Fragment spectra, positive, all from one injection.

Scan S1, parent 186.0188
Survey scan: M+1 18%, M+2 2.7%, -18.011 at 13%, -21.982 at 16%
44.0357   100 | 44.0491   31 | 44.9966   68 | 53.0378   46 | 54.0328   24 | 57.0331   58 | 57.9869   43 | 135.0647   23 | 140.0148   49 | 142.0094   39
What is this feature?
Tentative composition C7H8NO3S+. May be an in-source fragment. Elutes at 149 s. Energy setting: 20.
Peaks:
  44.9966 CHO2+
  53.0378 C4H5+
  54.0328 C3H4N+
  57.0331 C3H5O+
  140.0148 C6H6NOS+ (CH2O2 lost)

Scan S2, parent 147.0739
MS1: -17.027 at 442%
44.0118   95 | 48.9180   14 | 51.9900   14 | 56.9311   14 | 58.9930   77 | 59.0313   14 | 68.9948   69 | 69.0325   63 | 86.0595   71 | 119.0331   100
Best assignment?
Tentative composition C5H11N2O3+. This scan alone may not settle the call. Much of the strong signal is not assigned to this ion. Elutes at 149 s. Energy setting: 20.

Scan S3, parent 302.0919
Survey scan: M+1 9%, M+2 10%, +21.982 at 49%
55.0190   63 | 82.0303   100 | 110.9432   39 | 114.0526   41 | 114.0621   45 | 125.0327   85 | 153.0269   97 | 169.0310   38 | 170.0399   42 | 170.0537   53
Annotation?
Low-mass fragments fit 55.0190 C3H3O+. Formula: undetermined. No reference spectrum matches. Elutes at 149 s. Energy setting: 20.

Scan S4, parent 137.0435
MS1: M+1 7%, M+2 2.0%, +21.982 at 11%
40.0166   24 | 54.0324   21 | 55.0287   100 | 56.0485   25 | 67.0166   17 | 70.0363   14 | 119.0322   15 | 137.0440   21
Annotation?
[M+H]+ of C5H4N4O; best candidate, uncertain: Hypoxanthine, Oc1ncnc2nc[nH]c12. Class: Imidazopyrimidines. This scan alone may not settle the call. Elutes at 149 s. Energy setting: 20.
Peaks:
  40.0166 C2H2N+ (C3H3N3O lost)
  54.0324 C3H4N+ (C2HN3O lost)
  55.0287 C2H3N2+ (C3H2N2O lost)
  137.0440 C5H5N4O+ precursor
Chance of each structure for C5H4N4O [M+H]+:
  Hypoxanthine, Oc1ncnc2nc[nH]c12 (0.66)
  Allopurinol, Oc1ncnc2n[nH]cc12 (0.06)
  something else (0.28)

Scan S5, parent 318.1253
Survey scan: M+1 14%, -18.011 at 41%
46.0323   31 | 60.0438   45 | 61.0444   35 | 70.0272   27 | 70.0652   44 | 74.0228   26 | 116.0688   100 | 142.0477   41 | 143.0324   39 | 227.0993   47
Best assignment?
Low-mass fragments fit 116.0688 C5H10NO2+, 74.0228 C2H4NO2+, 70.0652 C4H8N+, 70.0272 C3H4NO+, 60.0438 C2H6NO+. Commonly read as 70.0652 (proline immonium), though other structures fit. Formula: undetermined. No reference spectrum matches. Elutes at 150 s. Energy setting: 20.

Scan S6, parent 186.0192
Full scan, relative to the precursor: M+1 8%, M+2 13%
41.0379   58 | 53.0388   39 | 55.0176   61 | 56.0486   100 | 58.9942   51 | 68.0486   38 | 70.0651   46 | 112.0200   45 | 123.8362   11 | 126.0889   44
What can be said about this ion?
Tentative composition C7H8NO3S+. May be an in-source fragment. Elutes at 150 s. Energy setting: 20.
Peaks:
  41.0379 C3H5+
  53.0388 C4H5+
  55.0176 C3H3O+
  56.0486 C3H6N+
  58.9942 C2H3S+
  68.0486 C4H6N+
  70.0651 C4H8N+
  112.0200 C5H6NS+ (C2H2O3 lost)

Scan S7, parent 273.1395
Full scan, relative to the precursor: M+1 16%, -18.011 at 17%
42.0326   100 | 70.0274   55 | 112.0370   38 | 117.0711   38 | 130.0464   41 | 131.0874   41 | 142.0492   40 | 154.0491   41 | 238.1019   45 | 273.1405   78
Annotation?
Precursor loses H2O + NH3 to 238.1019. Low-mass fragments fit 70.0274 C3H4NO+, 42.0326 C2H4N+. Formula: undetermined. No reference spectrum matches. Elutes at 150 s. Energy setting: 20.

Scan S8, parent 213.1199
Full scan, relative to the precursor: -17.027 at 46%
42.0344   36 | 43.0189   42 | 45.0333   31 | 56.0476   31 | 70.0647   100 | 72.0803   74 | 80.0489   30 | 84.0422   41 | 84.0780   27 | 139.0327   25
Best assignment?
Likely formula C10H16N2O3 ([M+H]+, ion C10H17N2O3+). This scan alone may not settle the call. Elutes at 150 s. Energy setting: 20.
Peaks:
  42.0344 C2H4N+
  43.0189 C2H3O+
  45.0333 C2H5O+
  56.0476 C3H6N+
  70.0647 C4H8N+
  72.0803 C4H10N+
  80.0489 C5H6N+
  84.0422 C4H6NO+

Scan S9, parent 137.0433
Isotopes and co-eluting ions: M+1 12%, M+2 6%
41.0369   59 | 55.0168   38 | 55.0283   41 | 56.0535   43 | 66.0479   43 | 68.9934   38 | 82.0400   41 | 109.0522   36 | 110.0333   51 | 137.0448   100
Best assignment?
Tentative composition C5H5N4O+. This scan alone may not settle the call. Elutes at 150 s. Energy setting: 20.
Peaks:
  41.0369 C3H5+ (C2N4O lost)
  55.0168 C3H3O+ (C2H2N4 lost)
  55.0283 C2H3N2+ (C3H2N2O lost)
  82.0400 C3H4N3+ (C2HNO lost)
  109.0522 C4H5N4+ (CO lost)
  110.0333 C4H4N3O+ (HCN lost)
  137.0448 C5H5N4O+ precursor
Chance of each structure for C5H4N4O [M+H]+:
  Allopurinol, Oc1ncnc2n[nH]cc12 (0.37)
  3H-pyrazolo[4,3-d]pyrimidin-7-ol, Oc1ncnc2c1N=NC2 (0.06)
  1H-pyrimido[4,5-e][1,3,4]oxadiazine, C1=NNc2ncncc2O1 (0.03)
  something else (0.54)

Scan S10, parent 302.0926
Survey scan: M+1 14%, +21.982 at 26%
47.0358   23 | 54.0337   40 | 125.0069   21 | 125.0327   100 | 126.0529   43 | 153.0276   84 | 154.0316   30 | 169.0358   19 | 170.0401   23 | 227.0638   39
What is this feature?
Tentative composition C11H16N3O7+. This scan alone may not settle the call. Elutes at 150 s. Energy setting: 20.
Peaks:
  54.0337 C3H4N+
  125.0069 C2H5O6+
  125.0327 C5H5N2O2+
  126.0529 C6H8NO2+
  153.0276 C6H5N2O3+
  227.0638 C9H11N2O5+ (C2H5NO2 lost)
Chance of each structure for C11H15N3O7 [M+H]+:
  5-Carbamoylmethyl uridine, NC(=O)Cc1cn(C2OC(CO)C(O)C2O)c(=O)[nH]c1=O (0.18)
  Nc1nc(=O)n(C2OC(CO)C(O)C2O)cc1C(=O)CO (0.05)
  something else (0.77)

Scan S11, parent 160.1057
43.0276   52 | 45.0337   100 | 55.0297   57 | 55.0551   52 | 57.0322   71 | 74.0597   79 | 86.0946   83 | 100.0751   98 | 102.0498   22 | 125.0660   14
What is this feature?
Likely formula C6H13N3O2 ([M+H]+, ion C6H14N3O2+). This scan alone may not settle the call. Elutes at 150 s. Energy setting: 20.
Peaks:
  45.0337 C2H5O+
  55.0297 C2H3N2+
  55.0551 C4H7+
  57.0322 C3H5O+
  74.0597 C3H8NO+ (C3H6N2O lost)
  86.0946 C5H12N+ (CH2N2O2 lost)
  100.0751 C5H10NO+ (CH4N2O lost)
Chance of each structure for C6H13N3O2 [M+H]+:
  delta-guanidinovaleric acid, N=C(N)NCCCCC(=O)O (0.23)
  something else (0.77)

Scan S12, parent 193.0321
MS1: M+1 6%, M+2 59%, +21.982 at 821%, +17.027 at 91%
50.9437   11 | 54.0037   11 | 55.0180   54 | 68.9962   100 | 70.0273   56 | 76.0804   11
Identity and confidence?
[M+H]+ of C6H8O7; best candidate, uncertain: Citric acid, O=C(O)CC(O)(CC(=O)O)C(=O)O. Class: Carboxylic acids and derivatives. This scan alone may not settle the call. Elutes at 150 s. Energy setting: 20.
Peaks:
  55.0180 C3H3O+
  68.9962 C3HO2+
Chance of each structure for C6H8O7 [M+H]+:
  Citric acid, O=C(O)CC(O)(CC(=O)O)C(=O)O (0.52)
  2-[(3R)-3,5,5-trihydroxy-2-oxooxolan-3-yl]acetic acid, O=C(O)CC1(O)CC(O)(O)OC1=O (0.08)
  2-(dioxiran-3-ylmethyl)-2-hydroxybutanedioic acid, O=C(O)CC(O)(CC1OO1)C(=O)O (0.07)
  2-(1-hydroperoxyethenyl)-2-hydroxybutanedioic acid, C=C(OO)C(O)(CC(=O)O)C(=O)O (0.04)
  something else (0.29)

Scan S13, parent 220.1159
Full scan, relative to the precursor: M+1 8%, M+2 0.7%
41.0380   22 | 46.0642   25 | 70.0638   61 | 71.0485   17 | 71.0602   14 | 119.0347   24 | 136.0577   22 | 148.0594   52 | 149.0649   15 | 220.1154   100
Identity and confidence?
Tentative composition C9H18NO5+. This scan alone may not settle the call. Elutes at 151 s. Energy setting: 20.
Peaks:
  41.0380 C3H5+
  46.0642 C2H8N+
  70.0638 C4H8N+
  71.0485 C4H7O+
  119.0347 C4H7O4+
  148.0594 C5H10NO4+ (C4H8O lost)
  220.1154 C9H18NO5+ precursor

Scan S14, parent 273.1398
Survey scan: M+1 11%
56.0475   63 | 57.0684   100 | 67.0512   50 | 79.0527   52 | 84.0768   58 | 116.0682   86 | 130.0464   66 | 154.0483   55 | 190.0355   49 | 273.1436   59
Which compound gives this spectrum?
Low-mass fragments fit 116.0682 C5H10NO2+, 57.0684 C4H9+, 56.0475 C3H6N+. Formula: undetermined. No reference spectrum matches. Elutes at 151 s. Energy setting: 20.

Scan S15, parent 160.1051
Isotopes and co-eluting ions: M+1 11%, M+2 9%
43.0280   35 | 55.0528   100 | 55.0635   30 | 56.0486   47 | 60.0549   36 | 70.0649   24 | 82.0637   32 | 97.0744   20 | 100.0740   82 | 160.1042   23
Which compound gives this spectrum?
Likely formula C6H13N3O2 ([M+H]+, ion C6H14N3O2+). This scan alone may not settle the call. Elutes at 151 s. Energy setting: 20.
Peaks:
  55.0528 C4H7+
  56.0486 C3H6N+
  70.0649 C4H8N+ (C2H6N2O2 lost)
  82.0637 C5H8N+ (CH6N2O2 lost)
  97.0744 C5H9N2+ (CH5NO2 lost)
  100.0740 C5H10NO+ (CH4N2O lost)
Chance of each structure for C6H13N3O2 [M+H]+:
  delta-guanidinovaleric acid, N=C(N)NCCCCC(=O)O (0.26)
  something else (0.74)

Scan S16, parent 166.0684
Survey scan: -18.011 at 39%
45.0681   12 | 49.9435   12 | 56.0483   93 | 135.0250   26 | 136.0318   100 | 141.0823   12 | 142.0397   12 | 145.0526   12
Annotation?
Candidate ion formulas, none certain: C9H12NS+, score 0.84. Top candidate: [M+H]+ of C9H11NS. Assuming C9H12NS+: peaks explained: 135.0250 C8H7S+, 56.0483 C3H6N+, 45.0681 C3H9+. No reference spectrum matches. Elutes at 151 s. Energy setting: 20.

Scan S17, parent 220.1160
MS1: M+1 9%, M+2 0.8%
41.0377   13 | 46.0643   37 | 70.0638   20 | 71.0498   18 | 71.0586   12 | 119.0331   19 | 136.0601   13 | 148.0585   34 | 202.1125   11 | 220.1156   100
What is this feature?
Tentative composition C9H18NO5+. This scan alone may not settle the call. Elutes at 151 s. Energy setting: 20.
Peaks:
  41.0377 C3H5+
  46.0643 C2H8N+
  70.0638 C4H8N+
  71.0498 C4H7O+
  119.0331 C4H7O4+
  136.0601 C4H10NO4+ (C5H8O lost)
  148.0585 C5H10NO4+ (C4H8O lost)
  220.1156 C9H18NO5+ precursor

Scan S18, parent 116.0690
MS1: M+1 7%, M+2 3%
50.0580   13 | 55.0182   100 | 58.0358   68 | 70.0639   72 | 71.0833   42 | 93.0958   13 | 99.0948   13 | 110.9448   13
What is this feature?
Tentative composition C5H10NO2+. Elutes at 151 s. Energy setting: 20.
Peaks:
  55.0182 C3H3O+ (C2H7NO lost)
  70.0639 C4H8N+ (CH2O2 lost)
Chance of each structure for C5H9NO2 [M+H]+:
  Proline, O=C(O)C1CCCN1 (0.35)
  Allylglycine, C=CCC(N)C(=O)O (0.08)
  something else (0.57)

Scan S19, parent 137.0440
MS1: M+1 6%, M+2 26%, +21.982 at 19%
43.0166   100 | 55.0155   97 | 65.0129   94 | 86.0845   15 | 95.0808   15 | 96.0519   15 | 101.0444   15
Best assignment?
[M+H]+ of C5H4N4O; best candidate, uncertain: Hypoxanthine, Oc1ncnc2nc[nH]c12. Class: Imidazopyrimidines. This scan alone may not settle the call. Elutes at 151 s. Energy setting: 20.
Peaks:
  43.0166 C2H3O+ (C3H2N4 lost)
  65.0129 C3HN2+ (C2H4N2O lost)
Chance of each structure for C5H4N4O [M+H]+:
  Hypoxanthine, Oc1ncnc2nc[nH]c12 (0.67)
  Allopurinol, Oc1ncnc2n[nH]cc12 (0.06)
  something else (0.27)

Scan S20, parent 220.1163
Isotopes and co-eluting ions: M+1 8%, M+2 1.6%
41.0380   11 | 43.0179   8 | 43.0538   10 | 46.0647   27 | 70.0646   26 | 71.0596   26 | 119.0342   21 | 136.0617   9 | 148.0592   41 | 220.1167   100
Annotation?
Tentative composition C9H18NO5+. This scan alone may not settle the call. Elutes at 152 s. Energy setting: 20.
Peaks:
  41.0380 C3H5+
  43.0179 C2H3O+
  43.0538 C3H7+
  46.0647 C2H8N+
  70.0646 C4H8N+
  119.0342 C4H7O4+
  148.0592 C5H10NO4+ (C4H8O lost)
  220.1167 C9H18NO5+ precursor

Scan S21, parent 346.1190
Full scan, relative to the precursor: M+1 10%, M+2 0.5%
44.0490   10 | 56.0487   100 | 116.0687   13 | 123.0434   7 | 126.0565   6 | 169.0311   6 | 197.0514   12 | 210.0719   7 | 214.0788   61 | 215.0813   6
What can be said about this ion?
[M+H]+ of C13H19N3O8; best candidate, uncertain: 3-(3-amino-3-carboxypropyl)uridine, NC(CCn1c(=O)ccn(C2OC(CO)C(O)C2O)c1=O)C(=O)O. Class: Pyrimidine nucleosides. Elutes at 152 s. Energy setting: 20.
Peaks:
  44.0490 C2H6N+
  56.0487 C3H6N+
  116.0687 C5H10NO2+
  123.0434 C7H7O2+
  210.0719 C5H12N3O6+
Chance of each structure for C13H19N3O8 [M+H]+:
  3-(3-amino-3-carboxypropyl)uridine, NC(CCn1c(=O)ccn(C2OC(CO)C(O)C2O)c1=O)C(=O)O (0.63)
  NC(CC(=O)O)Cn1c(=O)ccn(C2OC(CO)C(O)C2O)c1=O (0.03)
  something else (0.34)

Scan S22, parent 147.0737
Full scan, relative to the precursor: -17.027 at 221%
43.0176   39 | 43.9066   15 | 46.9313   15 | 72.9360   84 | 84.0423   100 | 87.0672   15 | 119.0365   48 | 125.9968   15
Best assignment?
Tentative composition C5H11N2O3+. This scan alone may not settle the call. Much of the strong signal is not assigned to this ion. Elutes at 152 s. Energy setting: 20.

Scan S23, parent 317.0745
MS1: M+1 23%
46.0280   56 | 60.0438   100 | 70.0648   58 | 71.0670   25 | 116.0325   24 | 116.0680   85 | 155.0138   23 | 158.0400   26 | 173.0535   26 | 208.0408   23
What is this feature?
Low-mass fragments fit 116.0325 C4H6NO3+, 70.0648 C4H8N+, 60.0438 C2H6NO+. Commonly read as 70.0648 (proline immonium), though other structures fit. Candidate ion formulas, none certain: C10H13N4O8+, score 0.12. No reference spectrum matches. Elutes at 152 s. Energy setting: 20.

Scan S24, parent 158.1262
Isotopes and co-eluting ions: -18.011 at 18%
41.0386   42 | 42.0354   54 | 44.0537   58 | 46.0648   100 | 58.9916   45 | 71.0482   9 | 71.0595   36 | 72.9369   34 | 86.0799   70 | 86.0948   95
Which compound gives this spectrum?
Likely formula C7H15N3O ([M+H]+, ion C7H16N3O+). This scan alone may not settle the call. Elutes at 152 s. Energy setting: 20.
Peaks:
  41.0386 C3H5+
  42.0354 C2H4N+
  46.0648 C2H8N+
  71.0482 C4H7O+ (C3H9N3 lost)
  71.0595 C3H7N2+ (C4H9NO lost)
  86.0948 C5H12N+ (C2H4N2O lost)

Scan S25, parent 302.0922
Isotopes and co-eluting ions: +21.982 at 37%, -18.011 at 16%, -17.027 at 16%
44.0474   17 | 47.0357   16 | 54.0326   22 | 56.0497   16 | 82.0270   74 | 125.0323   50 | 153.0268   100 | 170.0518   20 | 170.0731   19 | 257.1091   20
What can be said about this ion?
Precursor loses C5H8O4 to 170.0518. Low-mass fragments fit 56.0497 C3H6N+, 54.0326 C3H4N+, 44.0474 C2H6N+. Formula: undetermined. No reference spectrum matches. Elutes at 152 s. Energy setting: 20.

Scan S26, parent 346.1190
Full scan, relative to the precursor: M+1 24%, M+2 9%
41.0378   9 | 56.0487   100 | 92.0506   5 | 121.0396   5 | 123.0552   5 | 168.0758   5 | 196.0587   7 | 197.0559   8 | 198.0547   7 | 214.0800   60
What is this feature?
[M+H]+ of C13H19N3O8; best candidate, uncertain: 3-(3-amino-3-carboxypropyl)uridine, NC(CCn1c(=O)ccn(C2OC(CO)C(O)C2O)c1=O)C(=O)O. Class: Pyrimidine nucleosides. Elutes at 152 s. Energy setting: 20.
Peaks:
  41.0378 C3H5+
  56.0487 C3H6N+
  92.0506 C6H6N+
  121.0396 C6H5N2O+
  123.0552 C6H7N2O+
  168.0758 C7H10N3O2+
  196.0587 C9H10NO4+
  197.0559 C8H9N2O4+
  198.0547 C12H8NO2+
  214.0800 C8H12N3O4+
Chance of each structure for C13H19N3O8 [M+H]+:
  3-(3-amino-3-carboxypropyl)uridine, NC(CCn1c(=O)ccn(C2OC(CO)C(O)C2O)c1=O)C(=O)O (0.63)
  NC(CC(=O)O)Cn1c(=O)ccn(C2OC(CO)C(O)C2O)c1=O (0.03)
  something else (0.34)

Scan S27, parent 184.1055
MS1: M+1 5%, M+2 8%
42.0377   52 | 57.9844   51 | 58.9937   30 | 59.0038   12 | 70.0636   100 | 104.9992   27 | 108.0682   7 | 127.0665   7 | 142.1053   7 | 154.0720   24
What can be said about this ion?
The ion is C8H14N3O2+. This scan alone may not settle the call. Much of the strong signal is not assigned to this ion. Elutes at 152 s. Energy setting: 20.

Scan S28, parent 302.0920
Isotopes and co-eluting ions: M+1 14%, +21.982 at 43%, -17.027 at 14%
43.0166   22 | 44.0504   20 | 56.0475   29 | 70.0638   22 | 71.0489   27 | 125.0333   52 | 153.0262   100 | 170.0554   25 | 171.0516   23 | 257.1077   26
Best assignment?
Low-mass fragments fit 70.0638 C4H8N+, 56.0475 C3H6N+, 44.0504 C2H6N+, 43.0166 C2H3O+. Commonly read as 70.0638 (proline immonium), though other structures fit. Formula: undetermined. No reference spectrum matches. Elutes at 152 s. Energy setting: 20.

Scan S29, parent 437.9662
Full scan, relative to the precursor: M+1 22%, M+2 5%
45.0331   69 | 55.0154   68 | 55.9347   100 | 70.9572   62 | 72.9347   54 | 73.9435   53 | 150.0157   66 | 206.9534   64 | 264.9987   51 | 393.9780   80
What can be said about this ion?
Precursor loses CO2 to 393.9780. Low-mass fragments fit 45.0331 C2H5O+. Formula: undetermined. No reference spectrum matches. Elutes at 153 s. Energy setting: 20.

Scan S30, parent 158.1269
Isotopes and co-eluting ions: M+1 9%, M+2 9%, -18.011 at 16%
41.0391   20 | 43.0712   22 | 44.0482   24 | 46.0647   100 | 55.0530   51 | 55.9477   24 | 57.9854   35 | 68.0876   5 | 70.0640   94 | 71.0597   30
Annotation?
Likely formula C7H15N3O ([M+H]+, ion C7H16N3O+). This scan alone may not settle the call. Elutes at 153 s. Energy setting: 20.
Peaks:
  41.0391 C3H5+
  44.0482 C2H6N+
  46.0647 C2H8N+
  55.0530 C4H7+
  70.0640 C4H8N+ (C3H8N2O lost)
  71.0597 C3H7N2+ (C4H9NO lost)

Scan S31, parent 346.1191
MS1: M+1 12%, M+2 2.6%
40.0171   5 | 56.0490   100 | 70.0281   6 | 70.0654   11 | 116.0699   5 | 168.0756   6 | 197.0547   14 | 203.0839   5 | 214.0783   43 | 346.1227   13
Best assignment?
[M+H]+ of C13H19N3O8; best candidate, uncertain: 3-(3-amino-3-carboxypropyl)uridine, NC(CCn1c(=O)ccn(C2OC(CO)C(O)C2O)c1=O)C(=O)O. Class: Pyrimidine nucleosides. Elutes at 153 s. Energy setting: 20.
Peaks:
  40.0171 C2H2N+
  56.0490 C3H6N+
  70.0281 C3H4NO+
  70.0654 C4H8N+
  116.0699 C5H10NO2+
  168.0756 C7H10N3O2+
  197.0547 C8H9N2O4+
  346.1227 C13H20N3O8+ precursor
Chance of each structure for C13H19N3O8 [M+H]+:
  3-(3-amino-3-carboxypropyl)uridine, NC(CCn1c(=O)ccn(C2OC(CO)C(O)C2O)c1=O)C(=O)O (0.63)
  NC(CC(=O)O)Cn1c(=O)ccn(C2OC(CO)C(O)C2O)c1=O (0.03)
  something else (0.34)

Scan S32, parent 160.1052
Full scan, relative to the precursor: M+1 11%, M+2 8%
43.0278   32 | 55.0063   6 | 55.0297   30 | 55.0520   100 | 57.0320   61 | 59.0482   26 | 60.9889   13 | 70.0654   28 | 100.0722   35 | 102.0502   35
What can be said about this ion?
The ion is C6H14N3O2+. This scan alone may not settle the call. Much of the strong signal is not assigned to this ion. Elutes at 153 s. Energy setting: 20.

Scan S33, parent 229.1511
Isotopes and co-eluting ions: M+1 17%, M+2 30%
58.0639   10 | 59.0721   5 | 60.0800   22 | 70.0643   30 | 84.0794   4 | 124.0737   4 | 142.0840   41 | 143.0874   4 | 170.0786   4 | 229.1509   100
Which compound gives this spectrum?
[M]+ of C11H21N2O3; best candidate, uncertain: Tmap, CC(C(=O)N1CCCC1C(=O)[O-])[N+](C)(C)C. Class: Carboxylic acids and derivatives. Elutes at 153 s. Energy setting: 20.
Peaks:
  58.0639 C3H8N+
  60.0800 C3H10N+
  70.0643 C4H8N+
  84.0794 C5H10N+
  124.0737 C7H10NO+
  142.0840 C7H12NO2+ (C4H9NO lost)
  170.0786 C8H12NO3+ (C3H9N lost)
  229.1509 C11H21N2O3+ precursor
Chance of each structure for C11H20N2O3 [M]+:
  Tmap, CC(C(=O)N1CCCC1C(=O)[O-])[N+](C)(C)C (0.68)
  something else (0.32)

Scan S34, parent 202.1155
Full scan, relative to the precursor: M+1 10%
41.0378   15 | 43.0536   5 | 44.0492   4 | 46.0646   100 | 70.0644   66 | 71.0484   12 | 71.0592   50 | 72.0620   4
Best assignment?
[M+H]+ of C8H15N3O3; best candidate, uncertain: 2-Oxo-5-(3,3-dimethylguanidine-1-yl)pentanoic acid, CN(C)C(N)=NCCCC(=O)C(=O)O. Class: Carboxylic acids and derivatives. Elutes at 153 s. Energy setting: 20.
Peaks:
  41.0378 C3H5+
  43.0536 C3H7+
  44.0492 C2H6N+
  46.0646 C2H8N+
  70.0644 C4H8N+
  71.0484 C4H7O+
  71.0592 C3H7N2+
Chance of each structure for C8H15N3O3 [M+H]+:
  2-Oxo-5-(3,3-dimethylguanidine-1-yl)pentanoic acid, CN(C)C(N)=NCCCC(=O)C(=O)O (0.67)
  CN(C)NC=NCCCC(=O)C(=O)O (0.05)
  something else (0.28)

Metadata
Sample origin: Homo sapiens
Instrument: Bruker TIMS tof MS
Sample metadata: extract: untreated raw urine; material: urine; factor: Metabolite peak Area; chromatography: Reversed phase; Bruker Intensity Solo 1.8 C18-2 (2.1 × 100 mm 1.8 μm 90 Å); sample source: Urine
Dataset: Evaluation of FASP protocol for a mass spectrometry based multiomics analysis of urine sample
